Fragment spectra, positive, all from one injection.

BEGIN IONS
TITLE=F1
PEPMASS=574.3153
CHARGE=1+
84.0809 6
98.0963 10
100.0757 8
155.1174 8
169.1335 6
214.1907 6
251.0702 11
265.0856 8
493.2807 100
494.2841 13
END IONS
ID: Fragments with one fitting formula: 169.1335 C9H17N2O+, 100.0757 C5H10NO+, 98.0963 C6H12N+, 84.0809 C5H10N+. Tentative formulas, best first: C27H48N3O8S+ (score 0.10, explains 98%). Retention 1.8 min.

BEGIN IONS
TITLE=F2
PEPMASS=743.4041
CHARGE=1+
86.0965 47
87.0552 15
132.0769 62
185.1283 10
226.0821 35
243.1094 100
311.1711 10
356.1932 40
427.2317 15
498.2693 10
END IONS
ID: Fragments with one fitting formula: 87.0552 C3H7N2O+, 86.0965 C5H12N+. Commonly read as 86.0965 (leucine or isoleucine immonium), though other structures fit. Retention 1.9 min.

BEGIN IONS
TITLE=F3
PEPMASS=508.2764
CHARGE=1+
74.0605 21 C3H8NO+
86.0963 40 C5H12N+
120.0807 72 C8H10N+
130.0502 26 C5H8NO3+
147.0763 65 C5H11N2O3+
170.0453 19
230.1144 21 C9H16N3O4+
233.1640 35 C14H21N2O+
248.1239 100 C9H18N3O5+
261.1607 19 C15H21N2O2+
END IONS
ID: C24H38N5O7+; most likely C24H37N5O7 as [M+H]+. No structure assigned. (p = 0.80). Retention 1.7 min.
Ranked candidates for C24H37N5O7 [M+H]+: CCC(C)C(NC(=O)C(N)Cc1ccccc1)C(=O)NC(CCO)C(=O)NC(CCC(N)=O)C(=O)O (in silico): 6%; CCC(C)C(NC(=O)C(N)Cc1ccccc1)C(=O)NC(C(=O)NC(CCC(N)=O)C(=O)O)C(C)O (in silico): 5%; not listed: 89%

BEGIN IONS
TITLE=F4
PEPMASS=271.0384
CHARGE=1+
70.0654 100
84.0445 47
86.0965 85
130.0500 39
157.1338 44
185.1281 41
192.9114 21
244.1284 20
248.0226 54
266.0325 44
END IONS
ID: Fragments with one fitting formula: 130.0500 C5H8NO3+, 84.0445 C4H6NO+, 70.0654 C4H8N+. Commonly read as 84.0445 (glutamate or glutamine fragment), 70.0654 (proline immonium), though other structures fit. Retention 1.9 min.

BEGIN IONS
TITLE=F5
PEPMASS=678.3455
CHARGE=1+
70.0655 51 C4H8N+
136.0762 36 C8H10NO+
147.0757 45 C5H11N2O3+
157.0973 51 C7H13N2O2+
169.0977 28 C8H13N2O2+
185.0925 75 C8H13N2O3+
256.1287 100 C11H18N3O4+
260.1604 23 C11H22N3O4+
391.1996 35
419.1932 31
END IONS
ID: Ion formula probably C31H48N7O10+. (p = 0.65). Retention 1.8 min.

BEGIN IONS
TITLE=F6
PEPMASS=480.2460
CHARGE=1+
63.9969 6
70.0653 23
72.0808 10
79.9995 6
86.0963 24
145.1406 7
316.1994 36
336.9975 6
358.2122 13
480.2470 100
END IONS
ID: Fragments with one fitting formula: 86.0963 C5H12N+, 72.0808 C4H10N+, 70.0653 C4H8N+. Commonly read as 86.0963 (leucine or isoleucine immonium), 70.0653 (proline immonium), though other structures fit. Retention 1.7 min.

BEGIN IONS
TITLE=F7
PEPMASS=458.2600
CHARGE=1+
70.0654 31 C4H8N+
72.0810 67 C4H10N+
86.0964 33 C5H12N+
89.0597 42 C4H9O2+
147.0438 58 C9H7O2+
155.1180 31 C8H15N2O+
204.1018 38 C12H14NO2+
206.1176 45 C12H16NO2+
294.2173 27 C16H28N3O2+ (loss of C4H8N2O5)
440.2544 100
END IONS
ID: C20H36N5O7+; most likely C20H35N5O7 as [M+H]+. No structure assigned. A better scan would help confirm this. (p = 0.72). Retention 1.7 min.

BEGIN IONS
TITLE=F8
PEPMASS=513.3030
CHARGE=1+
70.0653 65 C4H8N+
72.0810 33 C4H10N+
86.0966 8 C5H12N+
87.0554 19 C3H7N2O+
143.1173 5 C7H15N2O+
171.1124 23 C8H15N2O2+
184.1061 4
229.1544 100 C11H21N2O3+
285.1568 5
END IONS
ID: C23H41N6O7+; most likely C23H40N6O7 as [M+H]+. No structure assigned. A better scan would help confirm this. (p = 0.86). Retention 1.9 min.

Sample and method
Source given for the study: environmental samples
MS platform: Q Exactive
Preparation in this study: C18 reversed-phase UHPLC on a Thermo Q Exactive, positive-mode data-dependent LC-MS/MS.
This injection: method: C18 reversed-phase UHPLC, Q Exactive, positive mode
Dataset: EMP 500 Metabolomics
Keywords: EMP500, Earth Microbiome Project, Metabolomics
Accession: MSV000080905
